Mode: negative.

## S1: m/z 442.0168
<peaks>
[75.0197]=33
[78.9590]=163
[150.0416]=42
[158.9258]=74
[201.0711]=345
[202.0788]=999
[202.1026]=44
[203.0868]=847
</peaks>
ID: Likely copper adduct ion: CuC14H19O12-. Elutes at 412 s. Energy setting: 50.

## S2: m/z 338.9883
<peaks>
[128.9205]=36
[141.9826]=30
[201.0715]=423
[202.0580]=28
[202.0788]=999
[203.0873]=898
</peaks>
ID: Tentative composition C6H13O12P2-. Some main peaks are unassigned, so the spectrum may be mixed. Elutes at 410 s. Energy setting: 50.

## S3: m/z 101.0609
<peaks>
[54.0381]=86
[73.0300]=87 <C3H5O2- (C2H4 lost)>
[101.0609]=999 <C5H9O2- precursor>
</peaks>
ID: Ion C5H9O2-, likely [M-H]- of C5H10O2; structure open. This scan alone may not settle the call. Elutes at 401 s. Energy setting: 50.
Possible structures for C5H10O2 [M-H]- (probability): 1,2-dimethylcyclopropane-1,2-diol, CC1(O)CC1(C)O: 0.25 | pent-3-ene-2,3-diol, CC=C(O)C(C)O: 0.05 | none of these: 0.70

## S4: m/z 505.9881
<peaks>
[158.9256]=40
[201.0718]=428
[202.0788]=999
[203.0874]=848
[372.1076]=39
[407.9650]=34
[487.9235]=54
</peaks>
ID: Likely copper adduct ion: CuC13H18N3O12Cl-. Elutes at 400 s. Energy setting: 10.

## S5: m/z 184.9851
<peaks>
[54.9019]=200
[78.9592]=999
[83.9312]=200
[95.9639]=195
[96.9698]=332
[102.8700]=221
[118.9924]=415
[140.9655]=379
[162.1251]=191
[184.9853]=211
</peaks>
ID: Likely inorganic or metal-containing ion. Elutes at 408 s. Energy setting: 50.

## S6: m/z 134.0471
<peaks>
[55.9545]=7
[66.0098]=30
[98.1293]=8
[107.0239]=34
[107.0367]=9 <C4H3N4- (HCN lost)>
[116.0071]=48
[134.0473]=999 <C5H4N5- precursor>
</peaks>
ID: The ion is C5H4N5-. Elutes at 402 s. Energy setting: 10.

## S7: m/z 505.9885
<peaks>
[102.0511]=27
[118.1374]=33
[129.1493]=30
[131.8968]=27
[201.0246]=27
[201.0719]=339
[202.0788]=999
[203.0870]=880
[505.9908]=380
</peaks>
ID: Likely copper adduct ion: CuC13H18N3O12Cl-. Elutes at 405 s. Energy setting: 10.

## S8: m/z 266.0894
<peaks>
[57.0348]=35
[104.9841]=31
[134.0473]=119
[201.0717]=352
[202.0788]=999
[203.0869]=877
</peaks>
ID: Tentative composition C10H12N5O4-. Some main peaks are unassigned, so the spectrum may be mixed. Elutes at 401 s. Energy setting: 50.

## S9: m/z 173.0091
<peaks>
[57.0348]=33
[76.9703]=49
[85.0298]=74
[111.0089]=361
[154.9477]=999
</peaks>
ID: The ion is C6H5O6-. This scan alone may not settle the call. Some main peaks are unassigned, so the spectrum may be mixed. Elutes at 409 s. Energy setting: 40.

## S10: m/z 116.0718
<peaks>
[73.0295]=37 <C3H5O2- (C2H5N lost)>
[78.9765]=32
[116.0717]=999 <C5H10NO2- precursor>
</peaks>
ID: Ion C5H10NO2-, likely [M-H]- of C5H11NO2; structure open. This scan alone may not settle the call. Elutes at 398 s. Energy setting: 30.

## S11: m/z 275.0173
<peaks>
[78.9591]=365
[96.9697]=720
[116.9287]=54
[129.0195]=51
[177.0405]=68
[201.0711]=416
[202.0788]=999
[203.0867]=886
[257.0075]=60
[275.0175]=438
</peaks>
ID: The ion is C6H12O10P-. Some main peaks are unassigned, so the spectrum may be mixed. Elutes at 405 s. Energy setting: 30.

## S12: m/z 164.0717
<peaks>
[128.0454]=143
[147.0455]=292 <C9H7O2- (NH3 lost)>
[164.0717]=999 <C9H10NO2- precursor>
</peaks>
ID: Ion C9H10NO2-, likely [M-H]- of C9H11NO2; structure open. This scan alone may not settle the call. Elutes at 408 s. Energy setting: 10.

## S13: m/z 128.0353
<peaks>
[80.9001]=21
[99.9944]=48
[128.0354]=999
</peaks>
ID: The ion is C5H6NO3-. This scan alone may not settle the call. Elutes at 411 s. Energy setting: 20.

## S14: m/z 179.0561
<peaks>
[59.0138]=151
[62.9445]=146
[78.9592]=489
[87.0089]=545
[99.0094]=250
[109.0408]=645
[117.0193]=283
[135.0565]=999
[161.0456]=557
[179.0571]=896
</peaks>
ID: The ion is C6H11O6-. Elutes at 397 s. Energy setting: 30.

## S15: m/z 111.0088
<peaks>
[55.9696]=83
[67.0189]=441 <C4H3O- (CO2 lost)>
[111.0091]=999 <C5H3O3- precursor>
</peaks>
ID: Ion C5H3O3-, likely [M-H]- of C5H4O3; structure open. This scan alone may not settle the call. Elutes at 413 s. Energy setting: 30.
Possible structures for C5H4O3 [M-H]- (probability): Citraconic anhydride, CC1=CC(=O)OC1=O: 0.08 | 2-Furoic acid, O=C(O)c1ccco1: 0.05 | 4-hydroxy-5-methylidenefuran-2-one, C=C1OC(=O)C=C1O: 0.04 | 3-Furoic acid, O=C(O)c1ccoc1: 0.03 | none of these: 0.80

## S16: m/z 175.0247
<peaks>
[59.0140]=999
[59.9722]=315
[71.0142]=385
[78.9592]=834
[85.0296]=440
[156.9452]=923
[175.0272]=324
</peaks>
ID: The ion is C6H7O6-. Elutes at 409 s. Energy setting: 30.

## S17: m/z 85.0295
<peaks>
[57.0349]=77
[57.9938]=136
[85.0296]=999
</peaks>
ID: Ion C4H5O2-, likely [M-H]- of C4H6O2; structure open. Elutes at 405 s. Energy setting: 10.

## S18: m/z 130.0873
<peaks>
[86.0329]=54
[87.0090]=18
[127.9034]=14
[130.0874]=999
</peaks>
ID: The ion is C6H12NO2-. Elutes at 397 s. Energy setting: 20.

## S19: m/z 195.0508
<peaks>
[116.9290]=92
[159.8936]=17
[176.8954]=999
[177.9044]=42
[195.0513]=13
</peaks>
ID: Tentative composition C6H11O7-. The spectrum may be mixed. Elutes at 406 s. Energy setting: 30.

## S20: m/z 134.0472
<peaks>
[66.0098]=24
[75.0800]=8
[107.0239]=39
[107.0368]=11 <C4H3N4- (HCN lost)>
[116.0071]=63
[134.0474]=999 <C5H4N5- precursor>
</peaks>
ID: The ion is C5H4N5-. Elutes at 407 s. Energy setting: 10.

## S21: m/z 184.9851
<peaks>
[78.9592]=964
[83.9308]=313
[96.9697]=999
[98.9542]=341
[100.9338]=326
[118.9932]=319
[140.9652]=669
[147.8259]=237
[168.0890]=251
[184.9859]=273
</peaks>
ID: Ion C3H6O7P-, likely [M-H]- of C3H7O7P; structure open. Some main peaks are unassigned, so the spectrum may be mixed. Elutes at 403 s. Energy setting: 50.

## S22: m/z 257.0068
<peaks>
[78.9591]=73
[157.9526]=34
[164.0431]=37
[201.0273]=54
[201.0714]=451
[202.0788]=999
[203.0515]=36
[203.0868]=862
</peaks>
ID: The ion is C6H10O9P-. Another ion of the same compound would help confirm this. Some main peaks are unassigned, so the spectrum may be mixed. Elutes at 400 s. Energy setting: 50.

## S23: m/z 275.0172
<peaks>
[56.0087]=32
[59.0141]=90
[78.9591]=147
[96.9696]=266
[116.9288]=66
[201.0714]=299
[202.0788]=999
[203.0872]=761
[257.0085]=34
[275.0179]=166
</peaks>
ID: The ion is C6H12O10P-. Some main peaks are unassigned, so the spectrum may be mixed. Elutes at 411 s. Energy setting: 30.

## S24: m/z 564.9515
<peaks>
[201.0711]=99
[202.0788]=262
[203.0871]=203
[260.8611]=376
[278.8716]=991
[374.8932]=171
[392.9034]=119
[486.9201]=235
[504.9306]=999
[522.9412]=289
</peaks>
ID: Likely inorganic or metal-containing ion. Elutes at 398 s. Energy setting: 40.

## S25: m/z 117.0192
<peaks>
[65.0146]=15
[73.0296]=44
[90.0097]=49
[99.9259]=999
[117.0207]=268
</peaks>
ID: The ion is C4H5O4-. The spectrum may be mixed. Elutes at 408 s. Energy setting: 50.

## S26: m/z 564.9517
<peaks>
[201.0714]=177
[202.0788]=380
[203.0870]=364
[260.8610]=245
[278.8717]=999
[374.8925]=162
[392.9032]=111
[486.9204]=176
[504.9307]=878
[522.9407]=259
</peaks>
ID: Likely inorganic or metal-containing ion. Elutes at 404 s. Energy setting: 40.

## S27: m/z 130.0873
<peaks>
[88.0402]=17 <C3H6NO2- (C3H6 lost)>
[115.0239]=15
[130.0874]=999 <C6H12NO2- precursor>
</peaks>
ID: The ion is C6H12NO2-. This scan alone may not settle the call. Elutes at 408 s. Energy setting: 20.

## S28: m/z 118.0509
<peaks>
[66.0098]=119
[74.0248]=999 <C2H4NO2- (C2H4O lost)>
[90.0097]=419
[100.9259]=173
[118.0514]=374 <C4H8NO3- precursor>
</peaks>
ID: [M-H]- of C4H9NO3; best candidate, uncertain: threonine, CC(O)C(N)C(=O)O. Class: Carboxylic acids and derivatives. The spectrum may be mixed. Elutes at 403 s. Energy setting: 25.
Possible structures for C4H9NO3 [M-H]- (probability): threonine, CC(O)C(N)C(=O)O: 0.66 | 1-amino-1,3-dihydroxybutan-2-one, CC(O)C(=O)C(N)O: 0.05 | none of these: 0.29

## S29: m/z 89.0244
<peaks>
[60.0018]=20
[60.9932]=75 <CHO3- (C2H4 lost)>
[89.0245]=999 <C3H5O3- precursor>
</peaks>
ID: Ion C3H5O3-, likely [M-H]- of C3H6O3; structure open. This scan alone may not settle the call. Elutes at 405 s. Energy setting: 30.
Possible structures for C3H6O3 [M-H]- (probability): Lactic acid, CC(O)C(=O)O: 0.14 | 3-methyloxirane-2,2-diol, CC1OC1(O)O: 0.06 | Dihydroxyacetone, O=C(CO)CO: 0.03 | none of these: 0.77

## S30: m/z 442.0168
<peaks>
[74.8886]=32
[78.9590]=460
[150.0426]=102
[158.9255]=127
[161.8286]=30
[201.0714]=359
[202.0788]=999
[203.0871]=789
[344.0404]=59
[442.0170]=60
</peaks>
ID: Likely copper adduct ion: CuC14H19O12-. Elutes at 406 s. Energy setting: 50.

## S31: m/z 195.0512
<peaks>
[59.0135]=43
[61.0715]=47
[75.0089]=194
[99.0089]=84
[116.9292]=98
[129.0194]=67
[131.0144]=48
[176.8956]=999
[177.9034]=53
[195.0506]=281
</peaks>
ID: Tentative composition C6H11O7-. Elutes at 397 s. Energy setting: 30.

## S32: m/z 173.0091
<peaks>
[67.0191]=126 <C4H3O->
[76.9704]=38
[85.0295]=171 <C4H5O2- (C2O4 lost)>
[111.0088]=865 <C5H3O3- (CH2O3 lost)>
[154.9475]=999
</peaks>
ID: Ion C6H5O6-, likely [M-H]- of C6H6O6; structure open. Class: Carboxylic acids and derivatives. Elutes at 403 s. Energy setting: 40.
Possible structures (probability): Aconitic acid, O=C(O)C=C(CC(=O)O)C(=O)O as [M-H]-: 0.30 | Citric acid, O=C(O)CC(O)(CC(=O)O)C(=O)O as [M-H-H2O]-: 0.06 | 4-hydroxy-2,6-dioxooxane-4-carboxylic acid, O=C1CC(O)(C(=O)O)CC(=O)O1 as [M-H]- (in silico): 0.04 | 3,4-dihydroxyhexa-2,4-dienedioic acid, O=C(O)C=C(O)C(O)=CC(=O)O as [M-H]-: 0.04 | 5-oxooxolane-2,3-dicarboxylic acid, O=C1CC(C(=O)O)C(C(=O)O)O1 as [M-H]-: 0.04 | none of these: 0.52

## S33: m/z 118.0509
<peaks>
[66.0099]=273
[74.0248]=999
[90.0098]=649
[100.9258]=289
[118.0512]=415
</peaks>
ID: [M-H]- of C4H9NO3; best candidate, uncertain: threonine, CC(O)C(N)C(=O)O. The spectrum may be mixed. Elutes at 409 s. Energy setting: 25.

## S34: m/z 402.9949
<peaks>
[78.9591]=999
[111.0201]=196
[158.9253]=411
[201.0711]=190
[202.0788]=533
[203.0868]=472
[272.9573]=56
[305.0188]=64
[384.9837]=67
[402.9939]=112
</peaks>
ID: [M-H]- of C9H14N2O12P2, probably Uridine 5'-diphosphate, O=c1ccn(C2OC(COP(=O)(O)OP(=O)(O)O)C(O)C2O)c(=O)[nH]1. Elutes at 401 s. Energy setting: 50.

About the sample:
Instrument: Thermo Orbitrap Exploris 120
Preparation in this study: Cells extracted with cold 80% methanol, sonicated, dried and reconstituted. HILIC (Z-HILIC) LC with Orbitrap Exploris 120, negative ESI, full scan m/z 70-1050 at 120000 resolution, data-dependent MS2.
Sample: run type: pooled QC; material: Tumor cells; chromatography: HILIC; Atlantis Premier BEH Z-HILIC Column (2.1 × 100 mm, 1.7 μm)
Project: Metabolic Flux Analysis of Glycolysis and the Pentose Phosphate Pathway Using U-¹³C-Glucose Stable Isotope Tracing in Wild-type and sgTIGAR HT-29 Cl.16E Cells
